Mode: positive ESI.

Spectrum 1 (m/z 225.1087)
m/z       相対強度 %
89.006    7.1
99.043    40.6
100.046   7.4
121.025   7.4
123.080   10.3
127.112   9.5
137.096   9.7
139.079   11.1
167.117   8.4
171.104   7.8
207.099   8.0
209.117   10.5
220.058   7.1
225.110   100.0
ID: Best ion formula, uncertain: C10H18NaO4+. This scan alone may not settle the call. Retention time: 151 s.

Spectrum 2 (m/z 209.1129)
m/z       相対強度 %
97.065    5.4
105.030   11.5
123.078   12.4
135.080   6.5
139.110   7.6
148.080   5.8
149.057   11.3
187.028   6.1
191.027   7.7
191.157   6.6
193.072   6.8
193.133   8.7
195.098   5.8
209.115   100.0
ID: Unknown. Retention time: 151 s.

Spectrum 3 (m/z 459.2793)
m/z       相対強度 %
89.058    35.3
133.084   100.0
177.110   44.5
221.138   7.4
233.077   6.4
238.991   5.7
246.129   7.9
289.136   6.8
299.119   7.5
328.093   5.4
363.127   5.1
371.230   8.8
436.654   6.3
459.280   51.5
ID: Composition C20H43O11+; not identified further. Some main peaks are unassigned, so the spectrum may be mixed. Retention time: 152 s.

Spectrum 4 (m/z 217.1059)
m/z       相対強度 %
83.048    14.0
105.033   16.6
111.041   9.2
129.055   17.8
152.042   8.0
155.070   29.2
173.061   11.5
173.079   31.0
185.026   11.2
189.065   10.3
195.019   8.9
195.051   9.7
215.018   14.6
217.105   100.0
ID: Best ion formula, uncertain: C9H14N4NaO+. This scan alone may not settle the call. Retention time: 154 s.

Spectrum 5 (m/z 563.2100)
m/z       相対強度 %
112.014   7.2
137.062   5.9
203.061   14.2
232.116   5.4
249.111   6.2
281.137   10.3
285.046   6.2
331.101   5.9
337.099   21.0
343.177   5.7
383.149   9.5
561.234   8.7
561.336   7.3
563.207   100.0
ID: Best ion formula, uncertain: C26H36NaO12+. This scan alone may not settle the call. Retention time: 154 s.

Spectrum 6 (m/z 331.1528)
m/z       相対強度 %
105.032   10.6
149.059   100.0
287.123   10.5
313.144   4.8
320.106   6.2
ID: Ion C19H23O5+, likely [M+H]+ of C19H22O5; structure open. This scan alone may not settle the call. Retention time: 155 s.
Peak assignments: 313.144: C19H21O4+ (loss of H2O); 149.059: C9H9O2+

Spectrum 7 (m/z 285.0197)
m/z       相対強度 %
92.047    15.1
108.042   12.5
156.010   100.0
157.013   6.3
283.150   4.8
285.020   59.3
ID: Likely Sulfachloropyridazine, Nc1ccc(S(=O)(=O)Nc2ccc(Cl)nn2)cc1 (C10H9ClN4O2S, [M+H]+). Class: Benzene and substituted derivatives. This scan alone may not settle the call. Retention time: 155 s.
Peak assignments: 285.020: C10H10ClN4O2S+ precursor; 156.010: C4H4N4OS+•; 108.042: C4H4N4+•
Chance of each structure for C10H9ClN4O2S [M+H]+: 74% Sulfachloropyridazine, Nc1ccc(S(=O)(=O)Nc2ccc(Cl)nn2)cc1; 10% Sulfaclozine, Nc1ccc(S(=O)(=O)Nc2cncc(Cl)n2)cc1; 16% not listed

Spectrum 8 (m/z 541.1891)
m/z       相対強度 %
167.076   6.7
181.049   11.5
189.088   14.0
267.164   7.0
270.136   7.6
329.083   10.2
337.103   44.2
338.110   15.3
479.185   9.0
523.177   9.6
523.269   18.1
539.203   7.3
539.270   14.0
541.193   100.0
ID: Mass differences fit H2O to 523.177, C8H13NO5 to 338.110. Retention time: 155 s.

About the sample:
Species: Homo sapiens
Mass spectrometer: maXis
Material: feces
Title: Danone fermentation study
MassIVE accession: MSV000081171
